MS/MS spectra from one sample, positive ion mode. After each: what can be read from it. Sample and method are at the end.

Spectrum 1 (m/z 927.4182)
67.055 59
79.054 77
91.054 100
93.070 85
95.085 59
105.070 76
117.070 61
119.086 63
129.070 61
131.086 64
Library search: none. No formula scored well. Low-mass fragments fit 131.086 C10H11+, 105.070 C8H9+, 93.070 C7H9+, 91.054 C7H7+, 79.054 C6H7+. Possible markers: 91.054 (benzyl or tropylium). RT = 381 s

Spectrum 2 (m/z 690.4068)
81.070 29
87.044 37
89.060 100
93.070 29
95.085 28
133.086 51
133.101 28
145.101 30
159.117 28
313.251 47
Likely formula C34H56O13 ([M+NH4]+, ion C34H60NO13+). RT = 382 s

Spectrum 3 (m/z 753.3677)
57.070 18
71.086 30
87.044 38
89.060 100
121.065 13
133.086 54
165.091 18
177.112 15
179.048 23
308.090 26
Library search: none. No formula scored well. Low-mass fragments fit 121.065 C8H9O+, 89.060 C4H9O2+, 87.044 C4H7O2+, 71.086 C5H11+, 57.070 C4H9+. Possible markers: 89.060 (polyethylene glycol unit). RT = 382 s

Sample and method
Organism: Homo sapiens
MS platform: Q Exactive
Study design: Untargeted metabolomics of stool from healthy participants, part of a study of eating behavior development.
Method: C18 RP-UHPLC, Q Exactive, positive mode
Material: stool
Extract: ethanol-water (9:1)
Clinical group: healthy
Project: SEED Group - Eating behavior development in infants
